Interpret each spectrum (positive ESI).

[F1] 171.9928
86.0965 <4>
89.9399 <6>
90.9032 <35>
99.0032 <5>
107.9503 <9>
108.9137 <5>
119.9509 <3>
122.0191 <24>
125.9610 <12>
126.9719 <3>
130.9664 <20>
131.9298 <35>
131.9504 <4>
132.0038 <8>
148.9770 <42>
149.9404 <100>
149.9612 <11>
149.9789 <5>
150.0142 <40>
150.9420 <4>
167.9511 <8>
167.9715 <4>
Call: Likely inorganic or metal-containing ion. (p = 0.80). RT 515 s.

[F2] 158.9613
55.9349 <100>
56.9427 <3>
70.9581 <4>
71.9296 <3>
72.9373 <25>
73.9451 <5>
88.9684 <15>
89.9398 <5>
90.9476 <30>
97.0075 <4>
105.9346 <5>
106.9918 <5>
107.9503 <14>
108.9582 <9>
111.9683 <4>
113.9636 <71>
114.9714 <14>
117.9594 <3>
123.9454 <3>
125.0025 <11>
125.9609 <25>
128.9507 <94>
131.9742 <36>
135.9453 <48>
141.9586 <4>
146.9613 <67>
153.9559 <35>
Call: Likely inorganic or metal-containing ion. (p = 0.80). RT 514 s.

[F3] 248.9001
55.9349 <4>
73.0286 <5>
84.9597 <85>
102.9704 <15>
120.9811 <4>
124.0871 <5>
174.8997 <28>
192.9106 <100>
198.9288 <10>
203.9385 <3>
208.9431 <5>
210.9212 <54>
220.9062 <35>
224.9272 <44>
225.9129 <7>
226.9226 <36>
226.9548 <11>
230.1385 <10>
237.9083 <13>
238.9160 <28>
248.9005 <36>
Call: Likely inorganic or metal-containing ion. (p = 0.80). RT 511 s.

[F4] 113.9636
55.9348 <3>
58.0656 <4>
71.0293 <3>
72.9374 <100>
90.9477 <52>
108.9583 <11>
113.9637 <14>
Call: Probably not a sample metabolite as such: iron adduct ion, FeC2H4NO+. (p = 0.97). RT 512 s.

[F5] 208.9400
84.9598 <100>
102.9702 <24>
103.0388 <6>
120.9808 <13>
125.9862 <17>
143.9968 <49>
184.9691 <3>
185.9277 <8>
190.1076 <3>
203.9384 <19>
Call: Likely inorganic or metal-containing ion. (p = 0.80). RT 514 s.

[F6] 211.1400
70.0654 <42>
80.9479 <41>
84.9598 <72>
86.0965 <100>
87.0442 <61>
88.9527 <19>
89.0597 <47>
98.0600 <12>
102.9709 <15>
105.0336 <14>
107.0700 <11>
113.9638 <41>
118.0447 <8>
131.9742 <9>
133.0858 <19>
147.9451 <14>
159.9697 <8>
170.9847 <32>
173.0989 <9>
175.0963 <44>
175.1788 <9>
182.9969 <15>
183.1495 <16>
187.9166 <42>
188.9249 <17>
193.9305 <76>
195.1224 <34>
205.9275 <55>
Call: Small ions: 89.0597 C4H9O2+, 87.0442 C4H7O2+, 86.0965 C5H12N+, 70.0654 C4H8N+. No confident formula. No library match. RT 512 s.

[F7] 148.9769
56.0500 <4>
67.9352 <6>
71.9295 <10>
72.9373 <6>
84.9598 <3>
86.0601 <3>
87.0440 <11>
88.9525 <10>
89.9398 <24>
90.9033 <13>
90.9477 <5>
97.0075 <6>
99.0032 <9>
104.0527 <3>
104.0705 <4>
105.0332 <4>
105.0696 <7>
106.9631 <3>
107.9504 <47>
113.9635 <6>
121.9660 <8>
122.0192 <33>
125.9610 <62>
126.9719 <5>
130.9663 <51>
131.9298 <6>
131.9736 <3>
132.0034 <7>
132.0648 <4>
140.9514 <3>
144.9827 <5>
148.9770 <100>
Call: Likely inorganic or metal-containing ion. (p = 0.80). RT 515 s.

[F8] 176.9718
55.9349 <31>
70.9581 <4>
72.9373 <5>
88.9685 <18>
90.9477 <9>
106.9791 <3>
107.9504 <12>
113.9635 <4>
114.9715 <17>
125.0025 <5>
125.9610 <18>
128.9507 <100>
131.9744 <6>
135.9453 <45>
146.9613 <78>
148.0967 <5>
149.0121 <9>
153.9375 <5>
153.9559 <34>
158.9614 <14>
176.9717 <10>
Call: Likely inorganic or metal-containing ion. (p = 0.80). RT 513 s.

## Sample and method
Source given for the study: environmental samples
MS platform: Q Exactive
Preparation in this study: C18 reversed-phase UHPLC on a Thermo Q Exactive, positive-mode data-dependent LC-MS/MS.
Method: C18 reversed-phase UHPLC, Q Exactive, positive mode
Title: EMP 500 Metabolomics
Keywords: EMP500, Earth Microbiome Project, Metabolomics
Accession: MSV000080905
